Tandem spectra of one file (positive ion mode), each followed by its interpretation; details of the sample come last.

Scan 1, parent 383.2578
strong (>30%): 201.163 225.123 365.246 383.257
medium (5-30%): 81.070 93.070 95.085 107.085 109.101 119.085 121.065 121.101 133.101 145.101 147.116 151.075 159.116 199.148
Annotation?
Mass differences fit H2O to 365.246. Small ions: 159.116 C12H15+, 107.085 C8H11+, 95.085 C7H11+. RT 254 s.

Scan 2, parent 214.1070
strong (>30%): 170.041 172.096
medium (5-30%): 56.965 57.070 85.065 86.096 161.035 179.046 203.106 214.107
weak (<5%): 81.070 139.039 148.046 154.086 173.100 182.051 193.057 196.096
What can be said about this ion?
Fragments: 172.096 C8H14NO3+, 86.096 C5H12N+, 57.070 C4H9+. Ion C10H16NO4+, likely [M+H]+ of C10H15NO4; structure open. Confidence 0.80. RT 256 s.

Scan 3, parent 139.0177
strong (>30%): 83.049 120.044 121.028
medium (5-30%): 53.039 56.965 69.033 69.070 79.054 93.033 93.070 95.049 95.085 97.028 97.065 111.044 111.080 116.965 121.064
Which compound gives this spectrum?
Likely calcium adduct ion: CaC4H7N2O+. A better scan would help confirm this. Confidence 0.77. RT 256 s.

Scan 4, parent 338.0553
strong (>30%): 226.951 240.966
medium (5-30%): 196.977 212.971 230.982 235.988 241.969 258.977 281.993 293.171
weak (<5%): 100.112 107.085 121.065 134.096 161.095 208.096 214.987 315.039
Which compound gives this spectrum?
Likely inorganic or metal-containing ion. Confidence 0.80. RT 260 s.

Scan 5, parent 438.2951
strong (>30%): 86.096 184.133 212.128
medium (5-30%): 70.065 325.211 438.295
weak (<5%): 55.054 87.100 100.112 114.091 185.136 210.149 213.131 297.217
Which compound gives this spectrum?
Fragment formulas: 325.211 C17H29N2O4+, 212.128 C11H18NO3+, 184.133 C10H18NO2+, 86.096 C5H12N+, 70.065 C4H8N+. Ion C23H40N3O5+, likely [M+H]+ of C23H39N3O5; structure open. Likely class: Peptidomimetics. Confidence 0.82. RT 263 s.

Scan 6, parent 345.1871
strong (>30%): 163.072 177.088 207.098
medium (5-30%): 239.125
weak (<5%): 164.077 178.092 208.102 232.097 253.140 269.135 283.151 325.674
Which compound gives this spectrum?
Tentative composition C13H25N6O5+. Another ion of the same compound would help confirm this. Confidence 0.90. RT 264 s.

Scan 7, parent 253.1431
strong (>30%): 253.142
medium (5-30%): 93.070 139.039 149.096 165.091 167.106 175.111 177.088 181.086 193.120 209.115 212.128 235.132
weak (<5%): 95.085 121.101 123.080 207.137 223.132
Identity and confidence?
Main product ions: 235.132 C14H19O3+, 181.086 C10H13O3+, 167.106 C10H15O2+, 165.091 C10H13O2+, 149.096 C10H13O+, 139.039 C7H7O3+. Ion C14H21O4+, likely [M+H]+ of C14H20O4; structure open. Confidence 0.99. RT 267 s.
Possible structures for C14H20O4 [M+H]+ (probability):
- CCC(C=C(C)c1cc(OC)c(C)c(=O)o1)CO (0.10)
- something else (0.90)

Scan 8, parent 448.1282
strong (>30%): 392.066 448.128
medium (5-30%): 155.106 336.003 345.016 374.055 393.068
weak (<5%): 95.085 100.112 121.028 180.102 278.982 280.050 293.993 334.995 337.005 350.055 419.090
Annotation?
Likely metal adduct ion. Confidence 0.50. RT 267 s.

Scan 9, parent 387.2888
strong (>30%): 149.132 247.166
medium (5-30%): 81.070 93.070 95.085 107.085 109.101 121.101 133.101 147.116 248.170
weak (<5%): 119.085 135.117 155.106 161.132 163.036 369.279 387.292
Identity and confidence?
The ion is C25H39O3+. A better scan would help confirm this. RT 269 s.

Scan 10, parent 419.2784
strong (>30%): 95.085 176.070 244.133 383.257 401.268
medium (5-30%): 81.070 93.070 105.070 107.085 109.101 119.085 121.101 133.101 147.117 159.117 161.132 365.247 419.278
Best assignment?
Fragment formulas: 401.268 C25H37O4+, 383.257 C25H35O3+, 121.101 C9H13+, 95.085 C7H11+, 93.070 C7H9+, 81.070 C6H9+. Tentative composition C25H39O5+. Confidence 0.68. RT 269 s.

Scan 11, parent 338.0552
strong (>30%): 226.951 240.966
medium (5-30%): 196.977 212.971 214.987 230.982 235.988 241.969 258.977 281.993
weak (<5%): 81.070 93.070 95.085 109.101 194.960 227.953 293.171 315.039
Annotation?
Likely inorganic or metal-containing ion. Confidence 0.80. RT 270 s.

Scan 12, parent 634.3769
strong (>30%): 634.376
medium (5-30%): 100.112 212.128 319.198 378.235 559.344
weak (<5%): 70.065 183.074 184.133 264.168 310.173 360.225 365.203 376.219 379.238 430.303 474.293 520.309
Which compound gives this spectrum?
Ion C30H53N5NaO8+, likely [M+Na]+ of C30H53N5O8; structure open. Confidence 0.83. RT 274 s.

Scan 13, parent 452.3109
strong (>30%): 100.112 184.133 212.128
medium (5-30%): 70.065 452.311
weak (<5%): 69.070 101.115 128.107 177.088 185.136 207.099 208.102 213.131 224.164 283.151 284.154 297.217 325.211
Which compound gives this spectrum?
Fragments: 212.128 C11H18NO3+, 184.133 C10H18NO2+, 100.112 C6H14N+, 70.065 C4H8N+. Ion C24H42N3O5+, likely [M+H]+ of C24H41N3O5; structure open. Likely class: Peptidomimetics. Confidence 0.81. RT 282 s.

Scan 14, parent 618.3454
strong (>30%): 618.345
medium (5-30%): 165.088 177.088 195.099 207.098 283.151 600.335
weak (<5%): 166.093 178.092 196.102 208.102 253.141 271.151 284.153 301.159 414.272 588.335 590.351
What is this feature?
Tentative composition C29H49N5NaO8+. A better scan would help confirm this. Confidence 0.70. RT 283 s.

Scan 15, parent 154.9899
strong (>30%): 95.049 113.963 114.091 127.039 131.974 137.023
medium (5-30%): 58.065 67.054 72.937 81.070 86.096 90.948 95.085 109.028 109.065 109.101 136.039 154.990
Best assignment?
Likely iron adduct ion: FeC4H7N2O+. Confidence 0.93. RT 286 s.

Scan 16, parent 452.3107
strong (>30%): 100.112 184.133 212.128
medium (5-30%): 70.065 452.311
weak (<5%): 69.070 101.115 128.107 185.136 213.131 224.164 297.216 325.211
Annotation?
Fragments: 212.128 C11H18NO3+, 184.133 C10H18NO2+, 100.112 C6H14N+, 70.065 C4H8N+. Ion C24H42N3O5+, likely [M+H]+ of C24H41N3O5; structure open. Likely class: Peptidomimetics. Confidence 0.81. RT 292 s.

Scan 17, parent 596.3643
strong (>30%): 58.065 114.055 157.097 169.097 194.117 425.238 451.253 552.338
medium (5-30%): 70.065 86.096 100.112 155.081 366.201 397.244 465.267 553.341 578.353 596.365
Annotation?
Fragments: 552.338 C27H46N5O7+, 425.238 C20H33N4O6+. [M+H]+ of C29H49N5O8; probably Destruxin F, CCC(C)C1NC(=O)C2CCCN2C(=O)C(CC(C)O)OC(=O)CCNC(=O)C(C)N(C)C(=O)C(C(C)C)N(C)C1=O or a near isomer. Confidence 0.81. RT 294 s.

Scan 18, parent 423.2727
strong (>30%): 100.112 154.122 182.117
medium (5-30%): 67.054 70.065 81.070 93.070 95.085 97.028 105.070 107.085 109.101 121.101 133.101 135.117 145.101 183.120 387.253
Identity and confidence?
Small ions: 154.122 C9H16NO+, 100.112 C6H14N+, 81.070 C6H9+. RT 295 s.

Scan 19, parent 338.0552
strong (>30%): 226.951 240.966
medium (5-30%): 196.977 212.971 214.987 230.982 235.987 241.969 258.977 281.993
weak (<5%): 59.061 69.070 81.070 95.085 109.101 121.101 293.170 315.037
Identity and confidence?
Likely inorganic or metal-containing ion. Confidence 0.80. RT 298 s.

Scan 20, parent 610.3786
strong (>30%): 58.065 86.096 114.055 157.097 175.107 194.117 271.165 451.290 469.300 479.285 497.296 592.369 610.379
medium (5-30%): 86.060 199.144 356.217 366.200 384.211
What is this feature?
Tentatively Hydroxydestruxin B, CCC(C)C1NC(=O)C2CCCN2C(=O)C(CC(C)(C)O)OC(=O)CCNC(=O)C(C)N(C)C(=O)C(C(C)C)N(C)C1=O or a related isomer (C30H51N5O8, [M+H]+). Confidence 0.51. RT 303 s.

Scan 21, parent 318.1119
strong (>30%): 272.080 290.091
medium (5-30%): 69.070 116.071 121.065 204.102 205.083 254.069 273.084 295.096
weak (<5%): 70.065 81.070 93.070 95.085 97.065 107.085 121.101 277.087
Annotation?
Small ions: 121.065 C8H9O+, 116.071 C5H10NO2+, 69.070 C5H9+. RT 303 s.

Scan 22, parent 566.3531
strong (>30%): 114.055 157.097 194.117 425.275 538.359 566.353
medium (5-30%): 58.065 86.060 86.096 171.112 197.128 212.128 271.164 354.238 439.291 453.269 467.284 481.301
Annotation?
Assigned ions: 194.117 C11H16NO2+, 114.055 C5H8NO2+. Tentatively CCC1OC(=O)CCNC(=O)C(C)N(C)C(=O)C(C(C)C)N(C)C(=O)C(C(C)CC)NC(=O)C2CCCN2C1=O or a related isomer (C28H47N5O7, [M+H]+). Confidence 0.52. RT 303 s.

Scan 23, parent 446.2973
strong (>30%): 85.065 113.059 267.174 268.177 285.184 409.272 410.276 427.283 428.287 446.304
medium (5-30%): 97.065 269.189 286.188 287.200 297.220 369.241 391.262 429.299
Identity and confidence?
Ion C27H41O5+, likely [M+H]+ of C27H40O5; structure open. The selected precursor is its M+1 isotope peak. Confidence 0.80. RT 307 s.

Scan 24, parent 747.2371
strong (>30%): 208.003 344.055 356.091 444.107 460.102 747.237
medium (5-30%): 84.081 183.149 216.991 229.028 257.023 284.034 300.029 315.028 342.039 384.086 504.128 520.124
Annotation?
Candidate ion formulas, none certain: C38H39N2O14+, score 0.21. Small ions: 84.081 C5H10N+. RT 307 s.

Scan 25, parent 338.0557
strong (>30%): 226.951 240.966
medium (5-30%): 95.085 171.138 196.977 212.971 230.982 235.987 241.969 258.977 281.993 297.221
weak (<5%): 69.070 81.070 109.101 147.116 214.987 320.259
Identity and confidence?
Likely inorganic or metal-containing ion. Confidence 0.80. RT 311 s.

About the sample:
Species: Alternaria
Instrument: Q Exactive
Study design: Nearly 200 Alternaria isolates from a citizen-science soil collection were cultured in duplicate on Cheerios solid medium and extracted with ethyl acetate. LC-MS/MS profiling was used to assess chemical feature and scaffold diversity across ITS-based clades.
Time: 3 weeks
Material: fungal culture extract
Extract: ethyl acetate
Method: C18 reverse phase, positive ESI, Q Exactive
Project: Chemical and Genetic Fungal Diversity
Repository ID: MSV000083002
